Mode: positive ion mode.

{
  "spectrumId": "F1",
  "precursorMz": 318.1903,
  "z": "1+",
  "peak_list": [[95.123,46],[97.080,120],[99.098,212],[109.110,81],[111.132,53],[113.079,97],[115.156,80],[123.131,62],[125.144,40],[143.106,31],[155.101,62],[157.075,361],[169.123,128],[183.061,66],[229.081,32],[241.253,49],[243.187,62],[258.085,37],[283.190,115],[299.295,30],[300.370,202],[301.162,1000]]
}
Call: The ion is C15H28NO6+. This scan alone may not settle the call. RT = 1180 s

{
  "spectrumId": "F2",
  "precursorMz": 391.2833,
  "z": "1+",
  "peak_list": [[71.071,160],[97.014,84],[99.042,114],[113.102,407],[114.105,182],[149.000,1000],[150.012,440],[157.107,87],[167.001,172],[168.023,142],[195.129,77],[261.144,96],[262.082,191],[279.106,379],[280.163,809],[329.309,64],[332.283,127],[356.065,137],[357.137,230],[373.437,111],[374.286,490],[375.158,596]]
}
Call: Best ion formula, uncertain: C24H39O4+. This scan alone may not settle the call. Much of the strong signal is not assigned to this ion. RT = 1185 s

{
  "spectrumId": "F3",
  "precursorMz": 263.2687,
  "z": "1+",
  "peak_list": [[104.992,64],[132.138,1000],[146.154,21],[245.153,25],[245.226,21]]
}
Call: Best ion formula, uncertain: C14H35N2O2+. RT = 1186 s.
Peaks: 132.138 C7H18NO+

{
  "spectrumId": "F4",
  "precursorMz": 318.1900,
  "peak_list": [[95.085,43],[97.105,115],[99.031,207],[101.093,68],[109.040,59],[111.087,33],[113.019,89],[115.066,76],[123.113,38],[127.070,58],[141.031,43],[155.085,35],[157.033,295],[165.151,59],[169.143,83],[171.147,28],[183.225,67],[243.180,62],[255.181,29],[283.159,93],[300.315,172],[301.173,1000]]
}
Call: The ion is C15H28NO6+. This scan alone may not settle the call. Much of the strong signal is not assigned to this ion. RT = 1204 s

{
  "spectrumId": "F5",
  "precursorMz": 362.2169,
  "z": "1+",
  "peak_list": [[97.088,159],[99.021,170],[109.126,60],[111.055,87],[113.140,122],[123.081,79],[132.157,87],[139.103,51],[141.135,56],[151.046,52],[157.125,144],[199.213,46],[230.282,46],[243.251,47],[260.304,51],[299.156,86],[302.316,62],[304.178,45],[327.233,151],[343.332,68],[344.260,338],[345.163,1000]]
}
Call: The ion is C17H32NO7+. This scan alone may not settle the call. RT = 1216 s

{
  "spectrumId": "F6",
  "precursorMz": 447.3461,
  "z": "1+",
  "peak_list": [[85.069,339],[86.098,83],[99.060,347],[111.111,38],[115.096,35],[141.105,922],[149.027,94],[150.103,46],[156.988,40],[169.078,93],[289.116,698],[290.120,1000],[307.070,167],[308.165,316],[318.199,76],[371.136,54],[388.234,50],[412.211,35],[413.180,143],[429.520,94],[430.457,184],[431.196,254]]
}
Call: Best ion formula, uncertain: C28H47O4+. This scan alone may not settle the call. Much of the strong signal is not assigned to this ion. RT = 1221 s

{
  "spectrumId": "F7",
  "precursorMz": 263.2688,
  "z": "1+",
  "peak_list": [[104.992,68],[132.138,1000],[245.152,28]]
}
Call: Best ion formula, uncertain: C14H35N2O2+. RT = 1234 s.
Peaks: 132.138 C7H18NO+

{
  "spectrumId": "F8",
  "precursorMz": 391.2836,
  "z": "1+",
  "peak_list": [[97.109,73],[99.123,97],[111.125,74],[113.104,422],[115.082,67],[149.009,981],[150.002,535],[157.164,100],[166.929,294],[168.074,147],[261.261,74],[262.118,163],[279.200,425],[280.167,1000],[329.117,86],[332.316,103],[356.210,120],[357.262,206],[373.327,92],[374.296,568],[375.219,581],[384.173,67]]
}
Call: Best ion formula, uncertain: C24H39O4+. Much of the strong signal is not assigned to this ion. RT = 1238 s

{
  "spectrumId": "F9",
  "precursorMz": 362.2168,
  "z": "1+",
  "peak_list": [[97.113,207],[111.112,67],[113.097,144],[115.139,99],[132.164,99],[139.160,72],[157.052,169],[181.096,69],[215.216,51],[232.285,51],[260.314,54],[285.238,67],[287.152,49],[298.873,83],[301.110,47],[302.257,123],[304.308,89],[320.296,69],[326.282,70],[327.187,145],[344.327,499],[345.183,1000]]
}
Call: The ion is C17H32NO7+. This scan alone may not settle the call. RT = 1255 s

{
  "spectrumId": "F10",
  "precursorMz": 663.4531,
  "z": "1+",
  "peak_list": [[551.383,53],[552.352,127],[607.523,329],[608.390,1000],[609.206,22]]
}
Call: The ion is C42H64O4P+. This scan alone may not settle the call. Much of the strong signal is not assigned to this ion. RT = 1269 s

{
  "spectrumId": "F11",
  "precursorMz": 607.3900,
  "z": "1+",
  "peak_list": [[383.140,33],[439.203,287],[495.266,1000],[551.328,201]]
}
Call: Ion C38H56O4P+, likely [M+H]+ of C38H55O4P; structure open. RT = 1270 s.
Peaks: 551.328 C34H48O4P+ | 495.266 C30H40O4P+ | 439.203 C26H32O4P+
Ranked candidates for C38H55O4P [M+H]+: CC(C)(C)c1ccc(OP(=O)(Oc2ccc(C(C)(C)C)cc2C(C)(C)C)Oc2ccc(C(C)(C)C)cc2C(C)(C)C)cc1 (in silico) (0.16) | (2-tert-butylphenyl) bis(2,4-ditert-butylphenyl) phosphate, CC(C)(C)c1ccc(OP(=O)(Oc2ccccc2C(C)(C)C)Oc2ccc(C(C)(C)C)cc2C(C)(C)C)c(C(C)(C)C)c1 (0.04) | not listed (0.80)

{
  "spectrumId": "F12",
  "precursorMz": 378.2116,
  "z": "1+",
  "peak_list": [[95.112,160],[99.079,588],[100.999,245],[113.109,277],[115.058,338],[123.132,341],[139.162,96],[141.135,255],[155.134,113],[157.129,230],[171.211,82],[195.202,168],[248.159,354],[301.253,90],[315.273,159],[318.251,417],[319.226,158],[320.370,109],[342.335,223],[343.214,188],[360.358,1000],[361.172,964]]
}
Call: Best ion formula, uncertain: C17H32NO8+. This scan alone may not settle the call. RT = 1272 s

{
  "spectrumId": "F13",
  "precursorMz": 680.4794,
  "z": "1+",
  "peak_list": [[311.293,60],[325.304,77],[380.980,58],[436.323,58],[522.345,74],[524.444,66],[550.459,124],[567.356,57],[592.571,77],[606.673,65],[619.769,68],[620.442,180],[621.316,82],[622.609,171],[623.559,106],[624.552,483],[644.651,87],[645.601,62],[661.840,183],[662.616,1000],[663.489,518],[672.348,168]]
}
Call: Best ion formula, uncertain: C42H67NO4P+. Another ion of the same compound would help confirm this. RT = 1274 s

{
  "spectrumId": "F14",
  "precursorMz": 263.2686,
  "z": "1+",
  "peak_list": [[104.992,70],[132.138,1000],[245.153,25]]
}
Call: Best ion formula, uncertain: C14H35N2O2+. RT = 1274 s.
Peaks: 132.138 C7H18NO+

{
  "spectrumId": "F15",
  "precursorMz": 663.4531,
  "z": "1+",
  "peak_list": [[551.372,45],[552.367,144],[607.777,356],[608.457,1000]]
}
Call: The ion is C42H64O4P+. This scan alone may not settle the call. Much of the strong signal is not assigned to this ion. RT = 1290 s

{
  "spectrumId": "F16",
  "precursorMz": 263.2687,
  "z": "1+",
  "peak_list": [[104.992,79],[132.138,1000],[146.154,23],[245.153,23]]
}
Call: Best ion formula, uncertain: C14H35N2O2+. RT = 1309 s.
Peaks: 132.138 C7H18NO+

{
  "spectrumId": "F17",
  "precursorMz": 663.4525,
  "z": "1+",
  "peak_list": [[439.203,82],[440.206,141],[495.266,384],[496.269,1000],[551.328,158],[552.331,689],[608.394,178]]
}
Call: Likely Tris(2,4-di-tert-butylphenyl)phosphate, CC(C)(C)c1ccc(OP(=O)(Oc2ccc(C(C)(C)C)cc2C(C)(C)C)Oc2ccc(C(C)(C)C)cc2C(C)(C)C)c(C(C)(C)C)c1 (C42H63O4P, [M+H]+). RT = 1316 s

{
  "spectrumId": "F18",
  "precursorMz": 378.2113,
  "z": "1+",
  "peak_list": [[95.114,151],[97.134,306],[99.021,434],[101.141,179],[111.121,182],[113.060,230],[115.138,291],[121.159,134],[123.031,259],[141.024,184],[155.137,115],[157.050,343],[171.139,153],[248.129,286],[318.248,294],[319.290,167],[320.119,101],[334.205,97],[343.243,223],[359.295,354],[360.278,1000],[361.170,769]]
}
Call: Best ion formula, uncertain: C17H32NO8+. This scan alone may not settle the call. RT = 1318 s

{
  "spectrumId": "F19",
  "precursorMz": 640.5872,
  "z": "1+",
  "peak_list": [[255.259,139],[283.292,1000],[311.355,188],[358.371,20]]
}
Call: The ion is C39H78NO5+. This scan alone may not settle the call. Much of the strong signal is not assigned to this ion. RT = 1323 s

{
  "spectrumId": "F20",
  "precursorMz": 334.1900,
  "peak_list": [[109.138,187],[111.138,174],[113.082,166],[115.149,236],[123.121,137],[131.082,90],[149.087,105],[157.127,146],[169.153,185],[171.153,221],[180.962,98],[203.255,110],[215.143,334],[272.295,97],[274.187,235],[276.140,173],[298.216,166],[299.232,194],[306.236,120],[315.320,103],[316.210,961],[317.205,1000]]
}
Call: Small ions: 131.082 C5H11N2O2+, 113.082 C4H9N4+. RT = 1349 s

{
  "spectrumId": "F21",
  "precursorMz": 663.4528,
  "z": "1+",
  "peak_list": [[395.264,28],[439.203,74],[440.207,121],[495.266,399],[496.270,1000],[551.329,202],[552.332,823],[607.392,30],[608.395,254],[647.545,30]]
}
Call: Likely Tris(2,4-di-tert-butylphenyl)phosphate, CC(C)(C)c1ccc(OP(=O)(Oc2ccc(C(C)(C)C)cc2C(C)(C)C)Oc2ccc(C(C)(C)C)cc2C(C)(C)C)c(C(C)(C)C)c1 (C42H63O4P, [M+H]+). RT = 1372 s

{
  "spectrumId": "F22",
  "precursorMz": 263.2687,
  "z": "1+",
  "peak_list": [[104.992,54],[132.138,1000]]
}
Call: Best ion formula, uncertain: C14H35N2O2+. RT = 1379 s.
Peaks: 132.138 C7H18NO+

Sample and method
Acquired on: LTQ Velos ETD
Study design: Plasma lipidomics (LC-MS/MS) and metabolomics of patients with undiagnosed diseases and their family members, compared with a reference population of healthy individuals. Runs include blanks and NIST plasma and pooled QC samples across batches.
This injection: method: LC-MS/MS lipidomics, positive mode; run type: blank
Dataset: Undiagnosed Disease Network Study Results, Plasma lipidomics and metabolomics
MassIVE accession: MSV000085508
